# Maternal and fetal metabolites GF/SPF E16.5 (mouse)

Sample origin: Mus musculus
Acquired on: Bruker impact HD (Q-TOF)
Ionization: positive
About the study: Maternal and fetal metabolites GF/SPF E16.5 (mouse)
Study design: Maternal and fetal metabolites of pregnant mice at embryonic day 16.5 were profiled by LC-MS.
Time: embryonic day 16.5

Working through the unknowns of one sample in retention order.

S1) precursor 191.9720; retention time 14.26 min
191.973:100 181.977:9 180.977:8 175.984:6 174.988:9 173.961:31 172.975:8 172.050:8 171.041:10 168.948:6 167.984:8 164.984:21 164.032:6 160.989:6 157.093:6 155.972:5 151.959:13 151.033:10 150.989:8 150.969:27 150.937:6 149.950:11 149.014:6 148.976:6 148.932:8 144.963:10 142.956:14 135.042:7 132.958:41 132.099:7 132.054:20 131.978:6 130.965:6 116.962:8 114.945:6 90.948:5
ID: Reads as inorganic or metal-containing ion. Confidence 0.65.

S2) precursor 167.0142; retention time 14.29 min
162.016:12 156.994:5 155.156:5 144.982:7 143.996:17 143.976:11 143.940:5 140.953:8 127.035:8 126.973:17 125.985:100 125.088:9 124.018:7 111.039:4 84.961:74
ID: Probably not a sample metabolite as such: calcium adduct ion, CaC5H7N2O2+. Confidence 0.87.

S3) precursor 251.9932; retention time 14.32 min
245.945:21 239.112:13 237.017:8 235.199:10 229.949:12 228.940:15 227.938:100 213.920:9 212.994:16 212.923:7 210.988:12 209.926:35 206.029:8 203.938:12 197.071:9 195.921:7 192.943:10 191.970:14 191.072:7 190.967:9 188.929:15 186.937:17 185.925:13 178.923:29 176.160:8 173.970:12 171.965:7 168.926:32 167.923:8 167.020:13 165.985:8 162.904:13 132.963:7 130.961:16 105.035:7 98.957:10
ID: Reads as inorganic or metal-containing ion. Confidence 0.65.

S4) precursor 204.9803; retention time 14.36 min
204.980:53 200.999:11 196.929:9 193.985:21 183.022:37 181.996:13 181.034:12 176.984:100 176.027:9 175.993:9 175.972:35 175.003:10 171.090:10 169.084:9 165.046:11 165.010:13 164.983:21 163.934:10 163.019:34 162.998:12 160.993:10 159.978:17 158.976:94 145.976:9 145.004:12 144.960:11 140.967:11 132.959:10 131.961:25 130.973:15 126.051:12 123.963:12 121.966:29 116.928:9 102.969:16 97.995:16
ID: Losses from the precursor: CH2O2 to 158.976, C2H4O2 to 144.960.

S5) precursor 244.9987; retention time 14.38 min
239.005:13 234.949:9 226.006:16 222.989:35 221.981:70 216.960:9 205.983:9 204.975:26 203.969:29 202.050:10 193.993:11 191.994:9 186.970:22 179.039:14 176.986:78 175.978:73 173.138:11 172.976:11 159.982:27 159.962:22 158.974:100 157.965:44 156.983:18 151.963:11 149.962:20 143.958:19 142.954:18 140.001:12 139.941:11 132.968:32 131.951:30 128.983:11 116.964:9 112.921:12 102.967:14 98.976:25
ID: Reads as inorganic or metal-containing ion. Confidence 0.65.

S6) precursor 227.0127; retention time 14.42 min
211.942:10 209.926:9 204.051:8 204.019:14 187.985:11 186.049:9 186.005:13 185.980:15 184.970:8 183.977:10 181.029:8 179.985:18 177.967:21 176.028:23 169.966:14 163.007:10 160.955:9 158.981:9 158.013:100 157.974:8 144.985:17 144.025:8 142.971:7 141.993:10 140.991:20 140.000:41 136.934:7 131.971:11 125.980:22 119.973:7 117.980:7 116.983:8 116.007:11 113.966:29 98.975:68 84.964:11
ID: Reads as inorganic or metal-containing ion. Confidence 0.65.

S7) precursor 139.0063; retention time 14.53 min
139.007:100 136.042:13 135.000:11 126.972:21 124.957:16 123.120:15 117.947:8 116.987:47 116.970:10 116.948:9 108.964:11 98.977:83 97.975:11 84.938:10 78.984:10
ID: Reads as inorganic or metal-containing ion. Confidence 0.65.

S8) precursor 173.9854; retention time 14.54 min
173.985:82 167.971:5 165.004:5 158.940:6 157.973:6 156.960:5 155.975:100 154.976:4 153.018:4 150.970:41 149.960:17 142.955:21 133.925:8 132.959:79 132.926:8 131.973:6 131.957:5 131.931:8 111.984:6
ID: Reads as inorganic or metal-containing ion. Confidence 0.80.

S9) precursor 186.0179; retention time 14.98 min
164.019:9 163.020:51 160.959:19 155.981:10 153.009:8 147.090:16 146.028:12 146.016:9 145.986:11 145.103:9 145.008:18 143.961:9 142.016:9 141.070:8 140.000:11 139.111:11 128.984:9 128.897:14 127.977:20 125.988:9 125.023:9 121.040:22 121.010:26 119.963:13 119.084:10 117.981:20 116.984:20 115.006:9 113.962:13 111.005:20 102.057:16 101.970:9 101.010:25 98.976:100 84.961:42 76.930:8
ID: No annotation.

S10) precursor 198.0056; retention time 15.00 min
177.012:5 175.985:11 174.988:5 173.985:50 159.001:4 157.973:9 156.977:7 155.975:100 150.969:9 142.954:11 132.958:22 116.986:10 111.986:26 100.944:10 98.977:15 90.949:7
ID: Reads as inorganic or metal-containing ion. Confidence 0.80.

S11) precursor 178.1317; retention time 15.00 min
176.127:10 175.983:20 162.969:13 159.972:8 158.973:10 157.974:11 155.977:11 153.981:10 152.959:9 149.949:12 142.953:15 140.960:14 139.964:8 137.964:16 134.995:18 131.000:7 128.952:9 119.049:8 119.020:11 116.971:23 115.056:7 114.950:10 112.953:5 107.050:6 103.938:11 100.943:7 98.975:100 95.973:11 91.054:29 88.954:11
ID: Not annotated.

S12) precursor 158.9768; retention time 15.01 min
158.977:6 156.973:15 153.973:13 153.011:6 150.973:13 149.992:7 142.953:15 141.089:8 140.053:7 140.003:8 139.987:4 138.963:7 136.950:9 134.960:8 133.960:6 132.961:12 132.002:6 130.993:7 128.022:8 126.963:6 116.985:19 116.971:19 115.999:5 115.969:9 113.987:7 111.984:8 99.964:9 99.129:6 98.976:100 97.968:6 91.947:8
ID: Reads as inorganic or metal-containing ion. Confidence 0.65.

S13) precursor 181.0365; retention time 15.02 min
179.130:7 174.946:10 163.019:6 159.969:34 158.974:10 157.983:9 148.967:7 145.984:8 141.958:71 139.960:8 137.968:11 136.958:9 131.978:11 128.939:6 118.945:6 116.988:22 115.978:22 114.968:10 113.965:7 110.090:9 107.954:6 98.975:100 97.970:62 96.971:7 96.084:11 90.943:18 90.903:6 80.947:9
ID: Reads as inorganic or metal-containing ion. Confidence 0.65.
